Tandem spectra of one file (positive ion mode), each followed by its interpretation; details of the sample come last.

{"Title": "S1", "PrecursorMz": 361.9750, "data": [[58.066,100,"C3H8N+"],[361.975,73,"precursor"],[86.097,21,"C5H12N+"]]}
-> C13H18Br2NO+; most likely C13H17Br2NO as [M+H]+. No structure assigned. It comes off at 1.8 min.

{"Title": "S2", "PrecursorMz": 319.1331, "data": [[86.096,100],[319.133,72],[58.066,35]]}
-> Low-mass fragments fit 86.096 C5H12N+, 58.066 C3H8N+. Commonly read as 86.096 (leucine or isoleucine immonium), though other structures fit. It comes off at 1.9 min.

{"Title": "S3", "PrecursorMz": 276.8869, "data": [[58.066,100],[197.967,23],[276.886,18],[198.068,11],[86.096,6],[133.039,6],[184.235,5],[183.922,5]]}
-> Low-mass fragments fit 58.066 C3H8N+. It comes off at 1.9 min.

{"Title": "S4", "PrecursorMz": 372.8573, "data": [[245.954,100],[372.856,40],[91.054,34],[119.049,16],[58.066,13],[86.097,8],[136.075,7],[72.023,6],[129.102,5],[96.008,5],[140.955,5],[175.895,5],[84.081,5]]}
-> Low-mass fragments fit 136.075 C8H10NO+, 129.102 C6H13N2O+, 96.008 C4H2NO2+, 91.054 C7H7+, 86.097 C5H12N+, 84.081 C5H10N+, 58.066 C3H8N+. Commonly read as 91.054 (benzyl or tropylium), though other structures fit. It comes off at 1.9 min.

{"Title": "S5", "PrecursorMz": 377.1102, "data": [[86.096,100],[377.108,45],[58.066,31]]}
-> Low-mass fragments fit 86.096 C5H12N+, 58.066 C3H8N+. Commonly read as 86.096 (leucine or isoleucine immonium), though other structures fit. Formula candidates: C25H17N2S+ 0.11. It comes off at 1.9 min.

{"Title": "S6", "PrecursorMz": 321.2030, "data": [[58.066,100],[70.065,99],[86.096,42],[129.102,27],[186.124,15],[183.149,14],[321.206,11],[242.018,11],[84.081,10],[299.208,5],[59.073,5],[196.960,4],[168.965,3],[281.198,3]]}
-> Low-mass fragments fit 129.102 C6H13N2O+, 86.096 C5H12N+, 84.081 C5H10N+, 70.065 C4H8N+, 58.066 C3H8N+. Commonly read as 86.096 (leucine or isoleucine immonium), 70.065 (proline immonium), though other structures fit. Formula candidates: C15H33N2OS2+ 0.17; C15H25N6O2+ 0.10. It comes off at 1.9 min.

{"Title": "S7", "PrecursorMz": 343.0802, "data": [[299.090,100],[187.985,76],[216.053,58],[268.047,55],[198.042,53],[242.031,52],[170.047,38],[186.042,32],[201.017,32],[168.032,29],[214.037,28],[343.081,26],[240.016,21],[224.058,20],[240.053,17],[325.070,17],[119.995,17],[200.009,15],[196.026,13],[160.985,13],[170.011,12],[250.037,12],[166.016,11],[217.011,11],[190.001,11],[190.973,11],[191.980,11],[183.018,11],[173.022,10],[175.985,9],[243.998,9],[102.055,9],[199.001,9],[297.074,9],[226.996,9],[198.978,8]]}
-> Neutral losses: H2O to 325.070, CO2 to 299.090, C2H5NO2 to 268.047, C5H7NO3 to 214.037. Low-mass fragments fit 102.055 C4H8NO2+. Formula candidates: C12H16N4O6P+ 0.19. It comes off at 1.9 min.

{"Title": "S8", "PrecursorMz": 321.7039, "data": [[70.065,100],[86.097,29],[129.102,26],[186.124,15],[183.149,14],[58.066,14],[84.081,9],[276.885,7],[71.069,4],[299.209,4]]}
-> Low-mass fragments fit 86.097 C5H12N+, 84.081 C5H10N+, 70.065 C4H8N+, 58.066 C3H8N+. Commonly read as 86.097 (leucine or isoleucine immonium), 70.065 (proline immonium), though other structures fit. It comes off at 2.0 min.

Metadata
Source given for the study: environmental samples
Acquired on: Q Exactive
Preparation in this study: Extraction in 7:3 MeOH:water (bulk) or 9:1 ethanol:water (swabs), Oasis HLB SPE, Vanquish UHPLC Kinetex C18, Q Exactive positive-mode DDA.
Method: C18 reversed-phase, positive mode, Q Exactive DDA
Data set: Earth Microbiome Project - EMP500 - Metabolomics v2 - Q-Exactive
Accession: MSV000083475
